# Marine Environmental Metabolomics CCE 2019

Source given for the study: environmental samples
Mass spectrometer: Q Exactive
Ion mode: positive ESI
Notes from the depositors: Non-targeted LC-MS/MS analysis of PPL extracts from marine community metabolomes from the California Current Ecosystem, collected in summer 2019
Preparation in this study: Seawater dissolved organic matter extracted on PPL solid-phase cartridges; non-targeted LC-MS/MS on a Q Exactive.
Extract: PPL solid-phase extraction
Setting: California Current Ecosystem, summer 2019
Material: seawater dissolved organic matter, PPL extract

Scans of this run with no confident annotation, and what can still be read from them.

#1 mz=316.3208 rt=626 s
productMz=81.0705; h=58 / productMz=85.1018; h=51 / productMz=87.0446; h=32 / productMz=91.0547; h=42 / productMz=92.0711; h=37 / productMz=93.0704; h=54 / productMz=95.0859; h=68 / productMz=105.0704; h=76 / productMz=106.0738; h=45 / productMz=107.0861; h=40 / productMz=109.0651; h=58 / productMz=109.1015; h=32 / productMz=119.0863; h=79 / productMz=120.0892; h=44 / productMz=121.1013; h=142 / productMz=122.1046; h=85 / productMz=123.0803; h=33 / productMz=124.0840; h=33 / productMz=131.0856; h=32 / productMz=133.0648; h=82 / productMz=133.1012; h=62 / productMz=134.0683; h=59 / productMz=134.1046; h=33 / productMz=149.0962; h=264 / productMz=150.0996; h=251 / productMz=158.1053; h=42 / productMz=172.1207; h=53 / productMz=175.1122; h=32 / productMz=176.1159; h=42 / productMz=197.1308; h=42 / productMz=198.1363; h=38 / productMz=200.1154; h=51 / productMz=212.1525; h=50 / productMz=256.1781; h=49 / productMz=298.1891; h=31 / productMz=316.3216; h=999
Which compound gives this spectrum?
Tentative composition C19H42NO2+. This scan alone may not settle the call.

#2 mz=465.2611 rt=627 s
productMz=81.0705; h=70; ion=C6H9+ / productMz=83.0861; h=159; ion=C6H11+ / productMz=93.0704; h=34 / productMz=95.0860; h=51; ion=C7H11+ / productMz=97.1016; h=145; ion=C7H13+ / productMz=98.9846; h=243; ion=H4O4P+ / productMz=107.0858; h=31 / productMz=111.1171; h=45; ion=C8H15+ / productMz=121.1014; h=74 / productMz=129.0547; h=30 / productMz=135.1169; h=51; ion=C10H15+ / productMz=136.9999; h=51; ion=C3H6O4P+ / productMz=155.0103; h=540; ion=C3H8O5P+ / productMz=237.2212; h=86; ion=C16H29O+ / productMz=311.2578; h=999 / productMz=447.2505; h=145; ion=C22H40O7P+ (H2O lost)
Best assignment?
Tentative composition C22H42O8P+. Likely class: Glycerophospholipids. Confidence 0.81.

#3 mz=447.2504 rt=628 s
productMz=79.0550; h=66; ion=C6H7+ / productMz=81.0705; h=180; ion=C6H9+ / productMz=83.0862; h=347; ion=C6H11+ / productMz=85.1018; h=33 / productMz=91.0548; h=30 / productMz=93.0704; h=100; ion=C7H9+ / productMz=95.0861; h=130; ion=C7H11+ / productMz=97.0654; h=46; ion=C6H9O+ / productMz=97.1017; h=277; ion=C7H13+ / productMz=98.9847; h=477; ion=H4O4P+ / productMz=105.0705; h=30 / productMz=107.0860; h=65; ion=C8H11+ / productMz=109.0653; h=33 / productMz=109.1016; h=72; ion=C8H13+ / productMz=111.0808; h=36 / productMz=111.1170; h=56; ion=C8H15+ / productMz=119.0857; h=39 / productMz=121.1014; h=154 / productMz=123.1169; h=42; ion=C9H15+ / productMz=129.0548; h=44; ion=C6H9O3+ / productMz=133.1017; h=44 / productMz=135.1169; h=97; ion=C10H15+ / productMz=136.9999; h=999; ion=C3H6O4P+ / productMz=137.1329; h=34 / productMz=145.1013; h=37 / productMz=149.1325; h=44; ion=C11H17+ / productMz=155.0104; h=824; ion=C3H8O5P+ / productMz=193.0262; h=126; ion=C6H10O5P+ / productMz=211.0365; h=122; ion=C6H12O6P+ / productMz=237.2213; h=145; ion=C16H29O+ / productMz=311.2580; h=828; ion=C19H35O3+ (C3H5O4P lost) / productMz=447.2524; h=912; ion=C22H40O7P+ (precursor)
Annotation?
Tentative composition C22H40O7P+. Confidence 0.78.

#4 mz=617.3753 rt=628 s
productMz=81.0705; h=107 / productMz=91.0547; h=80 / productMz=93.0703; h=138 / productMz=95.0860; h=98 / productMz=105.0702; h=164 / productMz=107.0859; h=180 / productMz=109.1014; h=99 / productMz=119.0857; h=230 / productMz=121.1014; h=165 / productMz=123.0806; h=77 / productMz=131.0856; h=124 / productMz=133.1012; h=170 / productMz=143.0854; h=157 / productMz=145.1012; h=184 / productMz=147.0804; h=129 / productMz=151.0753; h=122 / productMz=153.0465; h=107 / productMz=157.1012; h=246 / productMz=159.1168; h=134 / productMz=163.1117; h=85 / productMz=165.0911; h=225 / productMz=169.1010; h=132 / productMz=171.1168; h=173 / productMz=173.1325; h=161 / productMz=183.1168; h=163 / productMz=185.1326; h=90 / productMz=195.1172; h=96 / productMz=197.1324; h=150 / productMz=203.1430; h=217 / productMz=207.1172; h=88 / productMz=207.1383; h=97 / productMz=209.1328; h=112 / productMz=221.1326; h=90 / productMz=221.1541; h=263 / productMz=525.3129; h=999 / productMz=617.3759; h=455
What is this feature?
Fragments with one fitting formula: 173.1325 C13H17+, 171.1168 C13H15+, 163.1117 C11H15O+, 159.1168 C12H15+, 157.1012 C12H13+, 147.0804 C10H11O+, 143.0854 C11H11+, 131.0856 C10H11+, 123.0806 C8H11O+, 119.0857 C9H11+, 109.1014 C8H13+, 107.0859 C8H11+, 105.0702 C8H9+, 95.0860 C7H11+, 93.0703 C7H9+, 91.0547 C7H7+, 81.0705 C6H9+.

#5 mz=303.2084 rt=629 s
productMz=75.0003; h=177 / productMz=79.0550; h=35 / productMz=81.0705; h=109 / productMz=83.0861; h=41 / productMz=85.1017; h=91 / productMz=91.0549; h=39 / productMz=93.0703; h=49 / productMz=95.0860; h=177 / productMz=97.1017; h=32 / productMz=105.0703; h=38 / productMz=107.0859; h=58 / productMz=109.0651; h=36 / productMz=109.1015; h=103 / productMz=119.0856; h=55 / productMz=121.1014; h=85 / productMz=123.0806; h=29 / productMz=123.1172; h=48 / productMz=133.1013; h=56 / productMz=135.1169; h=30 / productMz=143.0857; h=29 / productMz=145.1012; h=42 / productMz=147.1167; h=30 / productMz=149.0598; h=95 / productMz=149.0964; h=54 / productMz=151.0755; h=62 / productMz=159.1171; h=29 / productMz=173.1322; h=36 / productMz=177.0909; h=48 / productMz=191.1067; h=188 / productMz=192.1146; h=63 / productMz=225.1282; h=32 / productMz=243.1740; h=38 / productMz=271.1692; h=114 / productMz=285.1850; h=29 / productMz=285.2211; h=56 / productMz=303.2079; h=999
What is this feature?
Tentative composition C18H32KO+. Another ion of the same compound would help confirm this.

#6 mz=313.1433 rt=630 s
productMz=81.0705; h=49; ion=C6H9+ / productMz=91.0548; h=999; ion=C7H7+ / productMz=95.0859; h=44; ion=C7H11+ / productMz=107.0857; h=32 / productMz=119.0858; h=34 / productMz=133.1013; h=48 / productMz=149.0234; h=462; ion=C8H5O3+ (C11H16O lost)
Best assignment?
[M+H]+ of C19H20O4; probably Benzyl butyl phthalate, CCCCOC(=O)c1ccccc1C(=O)OCc1ccccc1 or a near isomer. Confidence 0.90.
Candidates for C19H20O4 [M+H]+, with the chance of each: Benzyl butyl phthalate, CCCCOC(=O)c1ccccc1C(=O)OCc1ccccc1: 0.90; other: 0.10

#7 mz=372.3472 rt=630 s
productMz=81.0705; h=43; ion=C6H9+ / productMz=89.0602; h=41 / productMz=95.0860; h=55; ion=C7H11+ / productMz=97.1018; h=34 / productMz=98.0970; h=38 / productMz=109.1018; h=37 / productMz=116.1071; h=63; ion=C6H14NO+ / productMz=121.1016; h=32 / productMz=218.0941; h=118 / productMz=283.2632; h=999; ion=C18H35O2+ (C4H11NO lost) / productMz=354.1924; h=42 / productMz=372.3478; h=283; ion=C22H46NO3+ (precursor)
Best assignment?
[M]+ of C22H46NO3; a weak lead is 2-hexadecanoyloxyethyl-(2-hydroxyethyl)-dimethylazanium, CCCCCCCCCCCCCCCC(=O)OCC[N+](C)(C)CCO or something close to it. Confidence 0.63.
Candidates for C22H46NO3 [M]+, with the chance of each: 2-hexadecanoyloxyethyl-(2-hydroxyethyl)-dimethylazanium, CCCCCCCCCCCCCCCC(=O)OCC[N+](C)(C)CCO: 0.63; other: 0.37

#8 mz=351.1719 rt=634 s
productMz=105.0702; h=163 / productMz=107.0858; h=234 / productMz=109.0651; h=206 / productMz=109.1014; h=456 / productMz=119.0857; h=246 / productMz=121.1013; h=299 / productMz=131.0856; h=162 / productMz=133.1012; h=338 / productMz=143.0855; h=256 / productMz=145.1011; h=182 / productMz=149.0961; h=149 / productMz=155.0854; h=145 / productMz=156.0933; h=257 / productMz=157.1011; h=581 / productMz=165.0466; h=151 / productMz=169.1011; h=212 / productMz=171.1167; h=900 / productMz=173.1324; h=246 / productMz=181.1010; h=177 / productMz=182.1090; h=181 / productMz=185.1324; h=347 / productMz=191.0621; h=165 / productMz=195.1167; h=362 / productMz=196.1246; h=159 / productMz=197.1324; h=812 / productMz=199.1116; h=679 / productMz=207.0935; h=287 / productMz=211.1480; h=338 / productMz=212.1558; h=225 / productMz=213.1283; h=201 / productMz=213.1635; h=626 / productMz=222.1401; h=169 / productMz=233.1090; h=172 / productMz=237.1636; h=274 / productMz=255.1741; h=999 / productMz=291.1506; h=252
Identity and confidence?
Neutral losses: C2H4O2 to 291.1506. Fragments with one fitting formula: 157.1011 C12H13+, 149.0961 C10H13O+, 143.0855 C11H11+, 131.0856 C10H11+, 119.0857 C9H11+, 109.1014 C8H13+, 109.0651 C7H9O+, 107.0858 C8H11+, 105.0702 C8H9+.

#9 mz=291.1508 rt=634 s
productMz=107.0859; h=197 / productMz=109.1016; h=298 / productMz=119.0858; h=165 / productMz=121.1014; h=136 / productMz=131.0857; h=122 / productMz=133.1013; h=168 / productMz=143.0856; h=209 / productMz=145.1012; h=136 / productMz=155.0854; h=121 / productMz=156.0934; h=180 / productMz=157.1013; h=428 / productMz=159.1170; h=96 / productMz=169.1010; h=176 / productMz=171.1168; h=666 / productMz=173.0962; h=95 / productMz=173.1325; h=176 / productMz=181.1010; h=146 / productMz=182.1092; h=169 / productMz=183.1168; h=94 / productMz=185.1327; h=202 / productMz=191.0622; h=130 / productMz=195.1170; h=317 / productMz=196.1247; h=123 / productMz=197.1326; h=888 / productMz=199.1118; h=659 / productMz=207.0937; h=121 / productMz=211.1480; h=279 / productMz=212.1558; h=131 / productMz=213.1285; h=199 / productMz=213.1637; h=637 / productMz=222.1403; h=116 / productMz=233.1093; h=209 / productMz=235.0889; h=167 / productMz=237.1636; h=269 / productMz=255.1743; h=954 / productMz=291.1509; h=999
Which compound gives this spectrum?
Neutral losses: HCl to 255.1743, C4H8 to 235.0889. Ranked ion formulas (unconfirmed): C18H24ClO+ 0.63. Assuming C18H24ClO+: fragment formulas: 255.1743 C18H23O+, 237.1636 C18H21+, 235.0889 C14H16ClO+, 233.1093 C15H18Cl+, 213.1637 C16H21+, 213.1285 C15H17O+, 211.1480 C16H19+, 207.0937 C13H16Cl+, 199.1118 C14H15O+, 197.1326 C15H17+, 195.1170 C15H15+, 191.0622 C12H12Cl+, 185.1327 C14H17+, 183.1168 C14H15+, 173.1325 C13H17+, 173.0962 C12H13O+, 171.1168 C13H15+, 169.1010 C13H13+, 159.1170 C12H15+, 157.1013 C12H13+, 155.0854 C12H11+, 143.0856 C11H11+, 131.0857 C10H11+, 119.0858 C9H11+, 109.1016 C8H13+, 107.0859 C8H11+.

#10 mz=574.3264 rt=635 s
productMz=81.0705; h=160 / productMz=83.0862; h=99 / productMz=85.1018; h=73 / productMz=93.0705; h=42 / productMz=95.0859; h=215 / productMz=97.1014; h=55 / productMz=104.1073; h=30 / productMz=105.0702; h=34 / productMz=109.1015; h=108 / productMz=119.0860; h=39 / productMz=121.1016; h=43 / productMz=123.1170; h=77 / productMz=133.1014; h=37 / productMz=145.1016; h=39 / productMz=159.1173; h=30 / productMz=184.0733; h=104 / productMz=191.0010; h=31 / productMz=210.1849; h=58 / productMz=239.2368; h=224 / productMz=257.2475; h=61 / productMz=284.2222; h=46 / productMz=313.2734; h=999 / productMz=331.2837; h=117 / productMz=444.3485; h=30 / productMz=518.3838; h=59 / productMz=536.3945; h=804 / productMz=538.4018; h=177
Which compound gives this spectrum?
Tentative composition C25H52NO11S+.

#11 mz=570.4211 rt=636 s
productMz=79.0548; h=100; ion=C6H7+ / productMz=81.0706; h=172; ion=C6H9+ / productMz=91.0547; h=94; ion=C7H7+ / productMz=93.0706; h=130; ion=C7H9+ / productMz=95.0860; h=162; ion=C7H11+ / productMz=104.1076; h=85 / productMz=105.0700; h=95; ion=C8H9+ / productMz=107.0859; h=159; ion=C8H11+ / productMz=109.0656; h=92; ion=C7H9O+ / productMz=109.1018; h=159; ion=C8H13+ / productMz=119.0858; h=123; ion=C9H11+ / productMz=121.0651; h=106; ion=C8H9O+ / productMz=121.1017; h=150 / productMz=123.1166; h=91; ion=C9H15+ / productMz=129.0703; h=97; ion=C10H9+ / productMz=131.0861; h=149; ion=C10H11+ / productMz=133.0862; h=86 / productMz=133.1016; h=145 / productMz=135.0813; h=98; ion=C9H11O+ / productMz=145.1017; h=140 / productMz=147.0810; h=98; ion=C10H11O+ / productMz=147.1173; h=90; ion=C11H15+ / productMz=149.0967; h=92; ion=C10H13O+ / productMz=151.0756; h=90; ion=C9H11O2+ / productMz=157.1012; h=98; ion=C12H13+ / productMz=159.1172; h=105; ion=C12H15+ / productMz=161.1327; h=91; ion=C12H17+ / productMz=163.1121; h=85; ion=C11H15O+ / productMz=171.1172; h=114; ion=C13H15+ / productMz=173.0955; h=103 / productMz=173.1329; h=88; ion=C13H17+ / productMz=176.0834; h=96 / productMz=184.0743; h=149; ion=C9H12O4+• / productMz=227.2004; h=999; ion=C14H27O2+ / productMz=472.3272; h=99; ion=C25H46NO7+ (C3H14O3 lost) / productMz=534.3806; h=187
What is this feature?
Tentative composition C28H60NO10+. Confidence 0.58.
Candidates for C28H56O10 [M+NH4]+, with the chance of each: CCCCCCCCCCCC(=O)OCCOCCOCCOCCOCCOCCOCCOCCO: 0.38; other: 0.62

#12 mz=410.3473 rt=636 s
productMz=85.1017; h=143; ion=C6H13+ / productMz=89.0602; h=999 / productMz=133.0860; h=646 / productMz=151.0965; h=60; ion=C6H15O4+ / productMz=177.1121; h=92 / productMz=195.1226; h=66; ion=C8H19O5+ / productMz=239.1488; h=507; ion=C10H23O6+ (C11H25N lost) / productMz=393.3209; h=129; ion=C21H45O6+ (NH3 lost)
Which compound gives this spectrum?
[M+NH4]+ of C21H44O6; a weak lead is 2-[2-[2-[2-(2-undecoxyethoxy)ethoxy]ethoxy]ethoxy]ethanol, CCCCCCCCCCCOCCOCCOCCOCCOCCO or something close to it. Confidence 0.66.
Candidates for C21H44O6 [M+NH4]+, with the chance of each: 2-[2-[2-[2-(2-undecoxyethoxy)ethoxy]ethoxy]ethoxy]ethanol, CCCCCCCCCCCOCCOCCOCCOCCOCCO: 0.66; CC(C)CCCCCCCCOCCOCCOCCOCCOCCO: 0.05; other: 0.29

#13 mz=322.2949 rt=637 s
productMz=85.1017; h=182; ion=C6H13+ / productMz=89.0602; h=885 / productMz=107.0706; h=115; ion=C4H11O3+ / productMz=133.0860; h=169 / productMz=151.0965; h=999; ion=C6H15O4+ (C11H25N lost) / productMz=165.1122; h=41; ion=C7H17O4+ (C10H23N lost) / productMz=305.2687; h=31
Annotation?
[M+NH4]+ of C17H36O4; a weak lead is 2-[2-(2-undecoxyethoxy)ethoxy]ethanol, CCCCCCCCCCCOCCOCCOCCO or something close to it. Confidence 0.69.
Candidates for C17H36O4 [M+NH4]+, with the chance of each: 2-[2-(2-undecoxyethoxy)ethoxy]ethanol, CCCCCCCCCCCOCCOCCOCCO: 0.69; 2-[2-[2-(9-methyldecoxy)ethoxy]ethoxy]ethanol, CC(C)CCCCCCCCOCCOCCOCCO: 0.07; other: 0.24

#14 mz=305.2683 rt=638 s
productMz=85.1018; h=201; ion=C6H13+ / productMz=89.0602; h=999 / productMz=107.0707; h=45; ion=C4H11O3+ (C13H26O lost) / productMz=133.0860; h=199 / productMz=151.0965; h=292; ion=C6H15O4+ (C11H22 lost)
Which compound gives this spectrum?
[M+H]+ of C17H36O4; probably 2-[2-(2-undecoxyethoxy)ethoxy]ethanol, CCCCCCCCCCCOCCOCCOCCO or a near isomer. Confidence 0.71.
Candidates for C17H36O4 [M+H]+, with the chance of each: 2-[2-(2-undecoxyethoxy)ethoxy]ethanol, CCCCCCCCCCCOCCOCCOCCO: 0.71; 2-[2-[2-(8-methyldecoxy)ethoxy]ethoxy]ethanol, CCC(C)CCCCCCCOCCOCCOCCO: 0.03; other: 0.26

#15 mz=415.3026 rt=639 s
productMz=79.0547; h=41; ion=C6H7+ / productMz=81.0706; h=70; ion=C6H9+ / productMz=85.1019; h=45; ion=C6H13+ / productMz=89.0603; h=187 / productMz=90.0634; h=44 / productMz=93.0704; h=84; ion=C7H9+ / productMz=95.0498; h=54; ion=C6H7O+ / productMz=95.0860; h=97; ion=C7H11+ / productMz=105.0703; h=59; ion=C8H9+ / productMz=107.0861; h=76; ion=C8H11+ / productMz=109.0651; h=51; ion=C7H9O+ / productMz=109.1016; h=73; ion=C8H13+ / productMz=119.0859; h=130; ion=C9H11+ / productMz=121.0652; h=207; ion=C8H9O+ / productMz=121.1016; h=64 / productMz=122.0683; h=122 / productMz=133.0860; h=81 / productMz=133.1010; h=86 / productMz=135.0808; h=54; ion=C9H11O+ / productMz=135.1173; h=48; ion=C10H15+ / productMz=137.0965; h=41; ion=C9H13O+ / productMz=143.0859; h=41; ion=C11H11+ / productMz=145.1017; h=65 / productMz=147.0807; h=56; ion=C10H11O+ / productMz=147.1174; h=47; ion=C11H15+ / productMz=149.0963; h=45; ion=C10H13O+ / productMz=157.1014; h=47; ion=C12H13+ / productMz=159.1161; h=40 / productMz=161.0962; h=37; ion=C11H13O+ / productMz=165.0909; h=119; ion=C10H13O2+ / productMz=166.0948; h=82 / productMz=169.1016; h=43 / productMz=171.1174; h=41; ion=C13H15+ / productMz=271.1550; h=153 / productMz=272.1577; h=260 / productMz=415.3035; h=999; ion=C21H44NaO6+ (precursor)
Annotation?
The ion is C21H44NaO6+. Likely class: Organooxygen compounds. Another ion of the same compound would help confirm this. Confidence 0.97.

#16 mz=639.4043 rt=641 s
productMz=81.0704; h=95; ion=C6H9+ / productMz=93.0704; h=123; ion=C7H9+ / productMz=105.0702; h=143; ion=C8H9+ / productMz=107.0860; h=138; ion=C8H11+ / productMz=119.0858; h=226; ion=C9H11+ / productMz=121.1014; h=288 / productMz=123.0806; h=88; ion=C8H11O+ / productMz=131.0857; h=102; ion=C10H11+ / productMz=133.1013; h=119 / productMz=143.0855; h=138; ion=C11H11+ / productMz=145.1012; h=232 / productMz=147.0804; h=130; ion=C10H11O+ / productMz=149.0960; h=360; ion=C10H13O+ / productMz=151.0755; h=119; ion=C9H11O2+ / productMz=157.1013; h=180; ion=C12H13+ / productMz=159.1169; h=116; ion=C12H15+ / productMz=165.0910; h=195; ion=C10H13O2+ / productMz=169.1010; h=234; ion=C13H13+ / productMz=171.1168; h=145; ion=C13H15+ / productMz=182.1091; h=95 / productMz=183.1172; h=154; ion=C14H15+ / productMz=195.1171; h=91; ion=C15H15+ / productMz=197.1323; h=150; ion=C15H17+ / productMz=199.1125; h=84; ion=C14H15O+ / productMz=203.1432; h=250; ion=C14H19O+ / productMz=207.1393; h=113; ion=C13H19O2+ / productMz=215.1432; h=221; ion=C15H19O+ / productMz=221.1550; h=268; ion=C14H21O2+ / productMz=223.1117; h=105; ion=C16H15O+ / productMz=279.1739; h=107 / productMz=281.1896; h=140 / productMz=285.1869; h=88 / productMz=345.2211; h=100 / productMz=371.2357; h=95 / productMz=547.3419; h=999; ion=C35H47O5+ (C7H8 lost) / productMz=639.4077; h=426; ion=C42H55O5+ (precursor)
Which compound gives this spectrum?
Tentative composition C42H55O5+. Confidence 0.58.
